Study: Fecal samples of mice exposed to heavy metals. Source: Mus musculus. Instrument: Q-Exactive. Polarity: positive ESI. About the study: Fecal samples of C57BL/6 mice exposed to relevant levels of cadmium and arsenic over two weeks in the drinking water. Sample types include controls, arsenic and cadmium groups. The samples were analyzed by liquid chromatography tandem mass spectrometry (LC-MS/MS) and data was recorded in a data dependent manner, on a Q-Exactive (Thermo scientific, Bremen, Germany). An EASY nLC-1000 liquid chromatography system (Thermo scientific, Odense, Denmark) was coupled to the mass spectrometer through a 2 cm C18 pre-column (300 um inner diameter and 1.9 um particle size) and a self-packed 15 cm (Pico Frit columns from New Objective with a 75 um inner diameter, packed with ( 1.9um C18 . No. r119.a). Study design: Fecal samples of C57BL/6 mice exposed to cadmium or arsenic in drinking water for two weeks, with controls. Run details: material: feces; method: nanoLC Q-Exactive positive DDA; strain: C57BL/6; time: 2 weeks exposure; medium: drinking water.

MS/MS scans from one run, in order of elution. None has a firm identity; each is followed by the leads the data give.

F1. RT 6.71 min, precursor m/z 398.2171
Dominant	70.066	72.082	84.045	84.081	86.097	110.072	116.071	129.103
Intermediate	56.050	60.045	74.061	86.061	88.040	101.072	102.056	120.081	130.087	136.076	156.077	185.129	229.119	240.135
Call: Low-mass fragments fit 156.077 C6H10N3O2+, 120.081 C8H10N+, 116.071 C5H10NO2+, 102.056 C4H8NO2+, 101.072 C4H9N2O+, 88.040 C3H6NO2+, 86.097 C5H12N+, 86.061 C4H8NO+, 84.081 C5H10N+, 84.045 C4H6NO+, 74.061 C3H8NO+, 72.082 C4H10N+, 70.066 C4H8N+, 60.045 C2H6NO+, 56.050 C3H6N+. Possible markers: 86.097 (leucine or isoleucine immonium), 84.081 (lysine or pipecolate immonium), 84.045 (glutamate or glutamine fragment).

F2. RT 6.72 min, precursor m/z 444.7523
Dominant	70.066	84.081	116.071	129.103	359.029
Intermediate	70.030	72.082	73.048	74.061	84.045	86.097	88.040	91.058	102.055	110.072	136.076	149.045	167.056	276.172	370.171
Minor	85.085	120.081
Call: Low-mass fragments fit 116.071 C5H10NO2+, 102.055 C4H8NO2+, 88.040 C3H6NO2+, 86.097 C5H12N+, 84.081 C5H10N+, 84.045 C4H6NO+, 74.061 C3H8NO+, 72.082 C4H10N+, 70.066 C4H8N+, 70.030 C3H4NO+. Possible markers: 86.097 (leucine or isoleucine immonium), 84.081 (lysine or pipecolate immonium), 70.066 (proline immonium).

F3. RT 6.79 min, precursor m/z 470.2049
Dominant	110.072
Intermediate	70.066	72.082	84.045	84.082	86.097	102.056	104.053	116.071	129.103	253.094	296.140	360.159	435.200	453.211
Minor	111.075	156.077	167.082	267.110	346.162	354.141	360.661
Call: Low-mass fragments fit 116.071 C5H10NO2+, 102.056 C4H8NO2+, 86.097 C5H12N+, 84.082 C5H10N+, 84.045 C4H6NO+, 72.082 C4H10N+, 70.066 C4H8N+.

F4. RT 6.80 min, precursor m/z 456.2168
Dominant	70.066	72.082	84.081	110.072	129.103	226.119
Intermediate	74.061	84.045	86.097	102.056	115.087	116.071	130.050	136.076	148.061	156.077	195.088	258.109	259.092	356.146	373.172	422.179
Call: Low-mass fragments fit 156.077 C6H10N3O2+, 130.050 C5H8NO3+, 116.071 C5H10NO2+, 115.087 C5H11N2O+, 102.056 C4H8NO2+, 86.097 C5H12N+, 84.081 C5H10N+, 84.045 C4H6NO+, 74.061 C3H8NO+, 72.082 C4H10N+, 70.066 C4H8N+. Possible markers: 86.097 (leucine or isoleucine immonium), 84.081 (lysine or pipecolate immonium), 84.045 (glutamate or glutamine fragment). Ranked ion formulas (unconfirmed): C21H34N3O6S+ (score 0.14, explains 100%).

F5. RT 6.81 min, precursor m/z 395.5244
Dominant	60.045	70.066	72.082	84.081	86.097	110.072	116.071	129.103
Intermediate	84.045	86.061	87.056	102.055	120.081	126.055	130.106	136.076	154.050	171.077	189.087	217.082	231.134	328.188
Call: Low-mass fragments fit 171.077 C7H11N2O3+, 120.081 C8H10N+, 116.071 C5H10NO2+, 102.055 C4H8NO2+, 87.056 C3H7N2O+, 86.097 C5H12N+, 86.061 C4H8NO+, 84.081 C5H10N+, 84.045 C4H6NO+, 72.082 C4H10N+, 70.066 C4H8N+, 60.045 C2H6NO+. Possible markers: 86.097 (leucine or isoleucine immonium), 84.081 (lysine or pipecolate immonium), 84.045 (glutamate or glutamine fragment).

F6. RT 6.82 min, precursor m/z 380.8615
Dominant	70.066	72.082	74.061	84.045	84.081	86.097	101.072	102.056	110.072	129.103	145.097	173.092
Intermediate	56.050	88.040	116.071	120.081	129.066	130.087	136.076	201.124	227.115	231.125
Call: Low-mass fragments fit 173.092 C7H13N2O3+, 145.097 C6H13N2O2+, 129.066 C5H9N2O2+, 120.081 C8H10N+, 116.071 C5H10NO2+, 102.056 C4H8NO2+, 101.072 C4H9N2O+, 88.040 C3H6NO2+, 86.097 C5H12N+, 84.081 C5H10N+, 84.045 C4H6NO+, 74.061 C3H8NO+, 72.082 C4H10N+, 70.066 C4H8N+, 56.050 C3H6N+. Possible markers: 86.097 (leucine or isoleucine immonium), 84.081 (lysine or pipecolate immonium), 84.045 (glutamate or glutamine fragment).

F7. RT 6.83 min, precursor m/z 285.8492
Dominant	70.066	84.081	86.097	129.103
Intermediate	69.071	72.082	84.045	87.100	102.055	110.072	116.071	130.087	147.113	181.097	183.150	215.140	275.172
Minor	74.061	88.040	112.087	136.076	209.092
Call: Low-mass fragments fit 84.081 C5H10N+, 84.045 C4H6NO+, 72.082 C4H10N+, 70.066 C4H8N+, 69.071 C5H9+. Possible markers: 84.081 (lysine or pipecolate immonium), 70.066 (proline immonium).

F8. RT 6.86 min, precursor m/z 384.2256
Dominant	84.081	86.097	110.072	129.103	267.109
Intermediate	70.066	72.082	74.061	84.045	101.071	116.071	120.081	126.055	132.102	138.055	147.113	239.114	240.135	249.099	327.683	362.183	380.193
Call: Low-mass fragments fit 147.113 C6H15N2O2+, 120.081 C8H10N+, 116.071 C5H10NO2+, 101.071 C4H9N2O+, 86.097 C5H12N+, 84.081 C5H10N+, 84.045 C4H6NO+, 74.061 C3H8NO+, 72.082 C4H10N+, 70.066 C4H8N+. Possible markers: 86.097 (leucine or isoleucine immonium), 84.081 (lysine or pipecolate immonium), 84.045 (glutamate or glutamine fragment).

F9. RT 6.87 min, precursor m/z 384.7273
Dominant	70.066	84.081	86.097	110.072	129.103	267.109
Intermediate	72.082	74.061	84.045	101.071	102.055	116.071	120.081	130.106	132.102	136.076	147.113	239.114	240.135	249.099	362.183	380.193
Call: Low-mass fragments fit 147.113 C6H15N2O2+, 120.081 C8H10N+, 116.071 C5H10NO2+, 102.055 C4H8NO2+, 101.071 C4H9N2O+, 86.097 C5H12N+, 84.081 C5H10N+, 84.045 C4H6NO+, 74.061 C3H8NO+, 72.082 C4H10N+, 70.066 C4H8N+. Possible markers: 86.097 (leucine or isoleucine immonium), 84.081 (lysine or pipecolate immonium), 84.045 (glutamate or glutamine fragment).

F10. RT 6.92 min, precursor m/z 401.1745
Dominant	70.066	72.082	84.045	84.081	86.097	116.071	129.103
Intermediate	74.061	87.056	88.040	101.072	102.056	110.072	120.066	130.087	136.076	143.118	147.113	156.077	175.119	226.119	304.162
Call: Low-mass fragments fit 156.077 C6H10N3O2+, 147.113 C6H15N2O2+, 120.066 C4H10NO3+, 116.071 C5H10NO2+, 102.056 C4H8NO2+, 101.072 C4H9N2O+, 88.040 C3H6NO2+, 87.056 C3H7N2O+, 86.097 C5H12N+, 84.081 C5H10N+, 84.045 C4H6NO+, 74.061 C3H8NO+, 72.082 C4H10N+, 70.066 C4H8N+. Possible markers: 86.097 (leucine or isoleucine immonium), 84.081 (lysine or pipecolate immonium), 84.045 (glutamate or glutamine fragment). Ranked ion formulas (unconfirmed): C21H26ClN4O2+ (score 0.13, explains 97%).

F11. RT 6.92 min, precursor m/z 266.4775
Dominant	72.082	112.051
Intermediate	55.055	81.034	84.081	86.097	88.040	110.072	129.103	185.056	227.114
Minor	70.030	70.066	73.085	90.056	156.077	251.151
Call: Low-mass fragments fit 55.055 C4H7+.

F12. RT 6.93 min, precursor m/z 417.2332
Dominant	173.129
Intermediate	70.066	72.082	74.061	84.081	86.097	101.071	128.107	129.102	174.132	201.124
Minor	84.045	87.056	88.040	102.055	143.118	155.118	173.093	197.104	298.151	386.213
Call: Low-mass fragments fit 101.071 C4H9N2O+, 86.097 C5H12N+, 84.081 C5H10N+, 74.061 C3H8NO+, 72.082 C4H10N+, 70.066 C4H8N+.

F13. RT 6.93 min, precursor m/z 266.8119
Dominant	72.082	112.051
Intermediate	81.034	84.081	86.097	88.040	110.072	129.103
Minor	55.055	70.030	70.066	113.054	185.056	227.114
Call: No confident match or formula.

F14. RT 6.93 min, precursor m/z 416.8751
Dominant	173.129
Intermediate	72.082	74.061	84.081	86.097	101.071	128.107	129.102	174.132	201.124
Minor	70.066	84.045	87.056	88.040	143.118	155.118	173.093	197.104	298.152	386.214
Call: Low-mass fragments fit 101.071 C4H9N2O+, 86.097 C5H12N+, 84.081 C5H10N+, 74.061 C3H8NO+, 72.082 C4H10N+.

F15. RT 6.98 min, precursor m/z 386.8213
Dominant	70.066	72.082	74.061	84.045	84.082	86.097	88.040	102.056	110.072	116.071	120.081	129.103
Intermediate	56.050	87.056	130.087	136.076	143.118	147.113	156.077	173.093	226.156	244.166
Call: Low-mass fragments fit 173.093 C7H13N2O3+, 156.077 C6H10N3O2+, 147.113 C6H15N2O2+, 120.081 C8H10N+, 116.071 C5H10NO2+, 102.056 C4H8NO2+, 88.040 C3H6NO2+, 87.056 C3H7N2O+, 86.097 C5H12N+, 84.082 C5H10N+, 84.045 C4H6NO+, 74.061 C3H8NO+, 72.082 C4H10N+, 70.066 C4H8N+, 56.050 C3H6N+. Possible markers: 120.081 (phenylalanine immonium), 86.097 (leucine or isoleucine immonium), 84.082 (lysine or pipecolate immonium).
